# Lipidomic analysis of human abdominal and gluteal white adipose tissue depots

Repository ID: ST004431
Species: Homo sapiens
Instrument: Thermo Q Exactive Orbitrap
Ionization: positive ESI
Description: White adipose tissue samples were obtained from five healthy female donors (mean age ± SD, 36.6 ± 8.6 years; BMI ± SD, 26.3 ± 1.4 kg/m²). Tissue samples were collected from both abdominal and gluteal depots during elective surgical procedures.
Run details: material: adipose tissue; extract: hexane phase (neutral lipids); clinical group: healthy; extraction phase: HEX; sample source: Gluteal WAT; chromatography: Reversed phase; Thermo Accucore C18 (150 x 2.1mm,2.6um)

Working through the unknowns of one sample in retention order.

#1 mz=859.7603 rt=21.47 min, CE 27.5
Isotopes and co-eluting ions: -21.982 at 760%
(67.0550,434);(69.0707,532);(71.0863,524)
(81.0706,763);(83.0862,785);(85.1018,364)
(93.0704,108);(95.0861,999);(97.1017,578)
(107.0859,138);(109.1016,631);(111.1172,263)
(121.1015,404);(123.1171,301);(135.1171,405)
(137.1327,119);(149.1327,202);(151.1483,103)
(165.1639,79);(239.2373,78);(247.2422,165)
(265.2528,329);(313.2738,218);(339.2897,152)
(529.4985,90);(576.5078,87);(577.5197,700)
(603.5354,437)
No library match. Formula: undetermined. Small ions: 151.1483 C11H19+, 137.1327 C10H17+, 111.1172 C8H15+, 109.1016 C8H13+, 107.0859 C8H11+, 97.1017 C7H13+, 95.0861 C7H11+, 93.0704 C7H9+, 85.1018 C6H13+, 83.0862 C6H11+, 81.0706 C6H9+, 71.0863 C5H11+, 69.0707 C5H9+, 67.0550 C5H7+.

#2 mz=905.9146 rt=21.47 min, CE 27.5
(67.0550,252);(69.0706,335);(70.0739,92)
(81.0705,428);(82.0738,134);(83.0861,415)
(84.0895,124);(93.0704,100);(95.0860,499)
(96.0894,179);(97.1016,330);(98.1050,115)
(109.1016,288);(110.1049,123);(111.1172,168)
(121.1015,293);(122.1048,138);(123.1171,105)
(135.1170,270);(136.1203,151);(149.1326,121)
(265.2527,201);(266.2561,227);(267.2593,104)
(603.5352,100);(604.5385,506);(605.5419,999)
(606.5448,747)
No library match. Formula: undetermined. Small ions: 111.1172 C8H15+, 109.1016 C8H13+, 97.1016 C7H13+, 95.0860 C7H11+, 93.0704 C7H9+, 83.0861 C6H11+, 81.0705 C6H9+, 69.0706 C5H9+, 67.0550 C5H7+. The spectrum may be mixed.

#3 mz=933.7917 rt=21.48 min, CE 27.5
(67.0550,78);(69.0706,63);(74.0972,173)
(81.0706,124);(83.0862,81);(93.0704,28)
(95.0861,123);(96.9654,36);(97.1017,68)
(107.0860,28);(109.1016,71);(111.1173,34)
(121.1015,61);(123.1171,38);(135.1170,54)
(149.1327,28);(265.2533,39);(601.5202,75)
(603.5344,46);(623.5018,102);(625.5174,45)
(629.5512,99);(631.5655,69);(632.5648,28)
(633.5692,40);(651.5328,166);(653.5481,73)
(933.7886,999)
Ion formula probably C59H106NaO6+. Likely class: Glycerolipids. This ion alone may not settle the call. (p = 0.87).
Fragment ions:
67.0550: C5H7+
69.0706: C5H9+
81.0706: C6H9+
83.0862: C6H11+
93.0704: C7H9+
95.0861: C7H11+
97.1017: C7H13+
107.0860: C8H11+
109.1016: C8H13+
111.1173: C8H15+
265.2533: C18H33O+
603.5344: C37H72NaO4+
623.5018: C39H68NaO4+
625.5174: C39H70NaO4+
631.5655: C39H76NaO4+
651.5328: C41H72NaO4+
933.7886: precursor

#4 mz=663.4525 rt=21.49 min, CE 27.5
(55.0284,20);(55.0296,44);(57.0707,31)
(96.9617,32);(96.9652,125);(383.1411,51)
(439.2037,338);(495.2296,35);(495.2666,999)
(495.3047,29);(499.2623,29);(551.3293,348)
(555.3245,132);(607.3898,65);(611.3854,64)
[M+H]+ of C42H63O4P, probably Tris(2,4-di-tert-butylphenyl)phosphate, CC(C)(C)c1ccc(OP(=O)(Oc2ccc(C(C)(C)C)cc2C(C)(C)C)Oc2ccc(C(C)(C)C)cc2C(C)(C)C)c(C(C)(C)C)c1. Likely class: Organic phosphoric acids and derivatives. (p = 0.76).
Structure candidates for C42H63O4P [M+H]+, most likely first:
0.76 Tris(2,4-di-tert-butylphenyl)phosphate, CC(C)(C)c1ccc(OP(=O)(Oc2ccc(C(C)(C)C)cc2C(C)(C)C)Oc2ccc(C(C)(C)C)cc2C(C)(C)C)c(C(C)(C)C)c1
0.04 tris(3,5-ditert-butylphenyl) phosphate, CC(C)(C)c1cc(OP(=O)(Oc2cc(C(C)(C)C)cc(C(C)(C)C)c2)Oc2cc(C(C)(C)C)cc(C(C)(C)C)c2)cc(C(C)(C)C)c1
0.20 other
Fragment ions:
383.1411: C22H24O4P+
439.2037: C26H32O4P+
495.2666: C30H40O4P+ (C12H24 lost)
551.3293: C34H48O4P+ (C8H16 lost)

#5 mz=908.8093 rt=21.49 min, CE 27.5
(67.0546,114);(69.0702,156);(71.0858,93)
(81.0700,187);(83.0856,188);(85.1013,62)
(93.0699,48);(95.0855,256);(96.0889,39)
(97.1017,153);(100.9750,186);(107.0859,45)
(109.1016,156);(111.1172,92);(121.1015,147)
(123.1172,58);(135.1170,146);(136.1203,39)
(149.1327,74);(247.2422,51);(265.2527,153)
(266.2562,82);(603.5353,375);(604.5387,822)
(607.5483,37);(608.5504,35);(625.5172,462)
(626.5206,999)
Ion formula probably C59H106NO5+. This ion alone may not settle the call. The spectrum may be mixed.

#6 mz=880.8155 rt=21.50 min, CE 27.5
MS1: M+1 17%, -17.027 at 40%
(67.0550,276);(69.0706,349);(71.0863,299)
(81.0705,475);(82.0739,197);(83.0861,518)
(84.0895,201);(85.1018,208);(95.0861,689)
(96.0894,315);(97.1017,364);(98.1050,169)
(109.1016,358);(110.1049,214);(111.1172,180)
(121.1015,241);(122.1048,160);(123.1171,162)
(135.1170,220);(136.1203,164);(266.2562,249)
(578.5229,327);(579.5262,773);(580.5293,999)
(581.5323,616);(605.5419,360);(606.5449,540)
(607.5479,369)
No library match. Formula: undetermined. Small ions: 111.1172 C8H15+, 109.1016 C8H13+, 97.1017 C7H13+, 95.0861 C7H11+, 85.1018 C6H13+, 83.0861 C6H11+, 81.0705 C6H9+, 71.0863 C5H11+, 69.0706 C5H9+, 67.0550 C5H7+.

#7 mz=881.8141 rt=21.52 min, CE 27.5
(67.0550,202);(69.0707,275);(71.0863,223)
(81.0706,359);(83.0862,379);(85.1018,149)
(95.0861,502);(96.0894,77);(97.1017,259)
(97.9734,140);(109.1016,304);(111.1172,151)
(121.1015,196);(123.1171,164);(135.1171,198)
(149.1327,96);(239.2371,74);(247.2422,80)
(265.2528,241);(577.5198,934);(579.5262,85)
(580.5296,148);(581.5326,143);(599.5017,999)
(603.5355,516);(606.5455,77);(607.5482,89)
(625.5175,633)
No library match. Formula: undetermined. Small ions: 111.1172 C8H15+, 109.1016 C8H13+, 97.1017 C7H13+, 95.0861 C7H11+, 85.1018 C6H13+, 83.0862 C6H11+, 81.0706 C6H9+, 71.0863 C5H11+, 69.0707 C5H9+, 67.0550 C5H7+. The spectrum may be mixed.

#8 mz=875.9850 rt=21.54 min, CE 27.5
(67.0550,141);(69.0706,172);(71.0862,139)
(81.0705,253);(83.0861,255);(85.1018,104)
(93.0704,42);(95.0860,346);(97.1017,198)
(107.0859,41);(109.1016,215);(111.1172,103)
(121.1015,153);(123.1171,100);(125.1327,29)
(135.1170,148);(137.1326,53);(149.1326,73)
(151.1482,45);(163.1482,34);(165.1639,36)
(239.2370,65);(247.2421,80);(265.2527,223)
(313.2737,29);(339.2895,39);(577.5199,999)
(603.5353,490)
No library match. Formula: undetermined. Small ions: 137.1326 C10H17+, 111.1172 C8H15+, 109.1016 C8H13+, 97.1017 C7H13+, 95.0860 C7H11+, 85.1018 C6H13+, 83.0861 C6H11+, 81.0705 C6H9+, 71.0862 C5H11+, 69.0706 C5H9+, 67.0550 C5H7+. The spectrum may be mixed.

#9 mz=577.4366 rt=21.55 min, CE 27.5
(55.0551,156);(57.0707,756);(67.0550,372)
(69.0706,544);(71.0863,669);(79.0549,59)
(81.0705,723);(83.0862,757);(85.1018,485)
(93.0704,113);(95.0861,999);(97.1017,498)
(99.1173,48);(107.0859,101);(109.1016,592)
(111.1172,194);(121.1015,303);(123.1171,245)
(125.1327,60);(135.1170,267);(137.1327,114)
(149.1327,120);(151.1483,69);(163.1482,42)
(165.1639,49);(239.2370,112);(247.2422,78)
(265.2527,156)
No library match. Formula: undetermined. Small ions: 151.1483 C11H19+, 137.1327 C10H17+, 125.1327 C9H17+, 111.1172 C8H15+, 109.1016 C8H13+, 107.0859 C8H11+, 97.1017 C7H13+, 95.0861 C7H11+, 93.0704 C7H9+, 85.1018 C6H13+, 83.0862 C6H11+, 81.0705 C6H9+, 79.0549 C6H7+, 71.0863 C5H11+, 69.0706 C5H9+, 67.0550 C5H7+. The spectrum may be mixed.

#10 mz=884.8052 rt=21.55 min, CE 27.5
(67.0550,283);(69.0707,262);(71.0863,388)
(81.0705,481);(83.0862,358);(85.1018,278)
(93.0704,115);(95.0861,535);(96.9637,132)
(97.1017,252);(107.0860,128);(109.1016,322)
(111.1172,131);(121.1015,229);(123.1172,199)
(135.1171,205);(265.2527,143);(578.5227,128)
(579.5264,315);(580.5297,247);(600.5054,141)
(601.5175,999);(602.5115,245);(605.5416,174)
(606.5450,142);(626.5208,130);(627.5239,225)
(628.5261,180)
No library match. Formula: undetermined. Small ions: 111.1172 C8H15+, 109.1016 C8H13+, 107.0860 C8H11+, 97.1017 C7H13+, 95.0861 C7H11+, 93.0704 C7H9+, 85.1018 C6H13+, 83.0862 C6H11+, 81.0705 C6H9+, 71.0863 C5H11+, 69.0707 C5H9+, 67.0550 C5H7+.

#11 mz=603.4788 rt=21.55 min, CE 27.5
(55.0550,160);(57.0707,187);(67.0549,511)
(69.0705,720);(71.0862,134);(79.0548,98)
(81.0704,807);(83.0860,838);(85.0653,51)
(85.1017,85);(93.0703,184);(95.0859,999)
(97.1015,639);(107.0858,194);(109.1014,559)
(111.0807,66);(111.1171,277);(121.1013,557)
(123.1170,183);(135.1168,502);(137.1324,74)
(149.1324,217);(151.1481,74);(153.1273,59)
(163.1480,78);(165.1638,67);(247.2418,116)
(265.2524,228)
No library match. Tentative formulas, best first: C41H63O3+, score 0.47. Small ions: 111.1171 C8H15+, 111.0807 C7H11O+, 109.1014 C8H13+, 107.0858 C8H11+, 97.1015 C7H13+, 95.0859 C7H11+, 93.0703 C7H9+, 85.1017 C6H13+, 85.0653 C5H9O+, 83.0860 C6H11+, 81.0704 C6H9+, 79.0548 C6H7+, 71.0862 C5H11+, 69.0705 C5H9+, 67.0549 C5H7+, 57.0707 C4H9+, 55.0550 C4H7+. The spectrum may be mixed.

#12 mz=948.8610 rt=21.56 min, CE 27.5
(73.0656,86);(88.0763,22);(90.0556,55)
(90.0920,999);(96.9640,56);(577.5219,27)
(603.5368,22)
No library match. Formula: undetermined. Small ions: 90.0920 C4H12NO+, 90.0556 C3H8NO2+, 73.0656 C4H9O+.

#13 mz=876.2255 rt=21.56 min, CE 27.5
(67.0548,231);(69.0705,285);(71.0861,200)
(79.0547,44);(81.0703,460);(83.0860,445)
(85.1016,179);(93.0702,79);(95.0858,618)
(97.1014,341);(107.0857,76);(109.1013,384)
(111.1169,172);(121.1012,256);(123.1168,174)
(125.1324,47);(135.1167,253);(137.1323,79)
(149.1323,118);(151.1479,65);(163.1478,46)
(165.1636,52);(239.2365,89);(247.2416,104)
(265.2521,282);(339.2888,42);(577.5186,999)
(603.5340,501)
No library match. Formula: undetermined. Small ions: 111.1169 C8H15+, 109.1013 C8H13+, 107.0857 C8H11+, 97.1014 C7H13+, 95.0858 C7H11+, 93.0702 C7H9+, 85.1016 C6H13+, 83.0860 C6H11+, 81.0703 C6H9+, 71.0861 C5H11+, 69.0705 C5H9+, 67.0548 C5H7+. The spectrum may be mixed.

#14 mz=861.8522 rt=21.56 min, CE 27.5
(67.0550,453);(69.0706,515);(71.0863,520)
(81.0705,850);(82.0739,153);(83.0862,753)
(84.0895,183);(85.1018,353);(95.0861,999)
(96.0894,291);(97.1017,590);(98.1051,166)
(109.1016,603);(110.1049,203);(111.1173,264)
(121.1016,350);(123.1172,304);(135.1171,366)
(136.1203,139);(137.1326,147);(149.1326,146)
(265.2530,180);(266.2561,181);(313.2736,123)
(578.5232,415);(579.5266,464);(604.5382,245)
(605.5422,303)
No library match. Formula: undetermined. Small ions: 137.1326 C10H17+, 111.1173 C8H15+, 109.1016 C8H13+, 97.1017 C7H13+, 95.0861 C7H11+, 85.1018 C6H13+, 83.0862 C6H11+, 81.0705 C6H9+, 71.0863 C5H11+, 69.0706 C5H9+, 67.0550 C5H7+. The spectrum may be mixed.

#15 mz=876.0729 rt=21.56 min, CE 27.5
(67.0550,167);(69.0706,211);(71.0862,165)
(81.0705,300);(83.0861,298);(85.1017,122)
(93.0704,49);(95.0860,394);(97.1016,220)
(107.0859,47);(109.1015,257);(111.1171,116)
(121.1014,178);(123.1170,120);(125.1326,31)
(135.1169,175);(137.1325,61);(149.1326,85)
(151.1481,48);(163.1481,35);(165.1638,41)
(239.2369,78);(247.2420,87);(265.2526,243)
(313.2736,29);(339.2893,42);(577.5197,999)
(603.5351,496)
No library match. Formula: undetermined. Small ions: 137.1325 C10H17+, 111.1171 C8H15+, 109.1015 C8H13+, 97.1016 C7H13+, 95.0860 C7H11+, 85.1017 C6H13+, 83.0861 C6H11+, 81.0705 C6H9+, 71.0862 C5H11+, 69.0706 C5H9+, 67.0550 C5H7+. The spectrum may be mixed.
